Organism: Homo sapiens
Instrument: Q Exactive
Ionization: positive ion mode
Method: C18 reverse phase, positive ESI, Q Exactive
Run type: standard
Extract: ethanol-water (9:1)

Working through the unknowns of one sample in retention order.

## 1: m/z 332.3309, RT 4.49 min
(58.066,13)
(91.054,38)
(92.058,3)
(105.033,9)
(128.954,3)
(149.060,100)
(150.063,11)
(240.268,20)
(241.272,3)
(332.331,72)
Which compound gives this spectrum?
Composition C23H42N+; not identified further.

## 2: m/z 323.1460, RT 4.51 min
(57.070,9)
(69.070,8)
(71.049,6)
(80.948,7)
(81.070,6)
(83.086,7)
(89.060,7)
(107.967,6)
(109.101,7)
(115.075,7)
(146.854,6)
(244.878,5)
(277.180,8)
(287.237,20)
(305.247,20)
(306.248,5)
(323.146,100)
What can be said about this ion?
Low-mass fragments fit 109.101 C8H13+, 89.060 C4H9O2+, 83.086 C6H11+, 81.070 C6H9+, 69.070 C5H9+, 57.070 C4H9+. No confident formula. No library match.

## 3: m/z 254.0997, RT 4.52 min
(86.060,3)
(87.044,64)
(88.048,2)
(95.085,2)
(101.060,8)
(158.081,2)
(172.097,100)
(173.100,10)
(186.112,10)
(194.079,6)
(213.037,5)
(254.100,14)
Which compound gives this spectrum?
[M+Na]+ of C10H17NO5; best candidate, uncertain: 2-[acetyl(2-acetyloxyethyl)amino]ethyl acetate, CC(=O)OCCN(CCOC(C)=O)C(C)=O. Likely class: Carboxylic acids and derivatives. (p = 0.65).
Fragment ions: 87.044 C4H7O2+; 101.060 C5H9O2+; 172.097 C8H14NO3+ (loss of C2H3NaO2); 186.112 C9H16NO3+ (loss of CHNaO2); 194.079 C8H13NNaO3+ (loss of C2H4O2); 254.100 precursor
Possible structures for C10H17NO5 [M+Na]+ (probability): 2-[acetyl(2-acetyloxyethyl)amino]ethyl acetate, CC(=O)OCCN(CCOC(C)=O)C(C)=O, p=0.65; none of these, p=0.35

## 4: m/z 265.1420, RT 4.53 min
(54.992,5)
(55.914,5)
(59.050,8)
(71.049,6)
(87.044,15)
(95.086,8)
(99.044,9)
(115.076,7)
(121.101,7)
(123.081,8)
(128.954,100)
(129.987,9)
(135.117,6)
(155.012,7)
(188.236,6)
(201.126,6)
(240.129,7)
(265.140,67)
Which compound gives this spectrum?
Low-mass fragments fit 135.117 C10H15+, 123.081 C8H11O+, 121.101 C9H13+, 115.076 C6H11O2+, 95.086 C7H11+, 87.044 C4H7O2+, 59.050 C3H7O+. No confident formula. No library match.

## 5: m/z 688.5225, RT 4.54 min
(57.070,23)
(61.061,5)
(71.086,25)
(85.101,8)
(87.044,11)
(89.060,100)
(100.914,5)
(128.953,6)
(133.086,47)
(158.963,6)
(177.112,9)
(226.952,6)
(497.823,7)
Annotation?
Tentatively CCCCCCCCCCCCOCCOCCOCCOCCOCCOCCOCCOCCOCCOCCOCCO or a related isomer (C34H70O12, [M+NH4]+). Likely class: Organooxygen compounds. (p = 0.56).
Fragment ions: 57.070 C4H9+; 71.086 C5H11+; 85.101 C6H13+; 87.044 C4H7O2+; 89.060 C4H9O2+; 133.086 C6H13O3+; 177.112 C8H17O4+
Possible structures for C34H70O12 [M+NH4]+ (probability): CCCCCCCCCCCCOCCOCCOCCOCCOCCOCCOCCOCCOCCOCCOCCO, p=0.56; none of these, p=0.44

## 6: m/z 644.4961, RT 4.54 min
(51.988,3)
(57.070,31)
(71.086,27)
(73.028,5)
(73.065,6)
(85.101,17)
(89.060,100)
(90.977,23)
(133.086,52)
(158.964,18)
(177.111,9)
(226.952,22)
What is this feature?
Tentatively CCCCCCCCCCCCOCCOCCOCCOCCOCCOCCOCCOCCOCCOCCO or a related isomer (C32H66O11, [M+NH4]+). Likely class: Organooxygen compounds. (p = 0.51).
Fragment ions: 57.070 C4H9+; 71.086 C5H11+; 73.028 C3H5O2+; 73.065 C4H9O+; 85.101 C6H13+; 89.060 C4H9O2+; 133.086 C6H13O3+; 177.111 C8H17O4+
Possible structures for C32H66O11 [M+NH4]+ (probability): CCCCCCCCCCCCOCCOCCOCCOCCOCCOCCOCCOCCOCCOCCO, p=0.51; none of these, p=0.49

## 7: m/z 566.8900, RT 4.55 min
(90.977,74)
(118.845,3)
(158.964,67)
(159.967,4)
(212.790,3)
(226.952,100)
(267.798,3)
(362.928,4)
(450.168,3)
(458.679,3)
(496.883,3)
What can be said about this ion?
Likely inorganic or metal-containing ion. (p = 0.80)

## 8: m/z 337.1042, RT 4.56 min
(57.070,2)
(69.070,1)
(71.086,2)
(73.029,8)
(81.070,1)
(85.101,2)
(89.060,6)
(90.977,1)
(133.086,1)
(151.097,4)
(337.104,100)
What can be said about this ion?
Candidate ion formulas, none certain: C13H22O8P+ 0.60; C15H17N2O7+ 0.18; C18H18NaO5+ 0.17. Assuming C13H22O8P+: fragment formulas: 151.097 C6H15O4+, 133.086 C6H13O3+, 89.060 C4H9O2+, 85.101 C6H13+, 81.070 C6H9+, 73.029 C3H5O2+, 71.086 C5H11+, 69.070 C5H9+, 57.070 C4H9+. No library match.
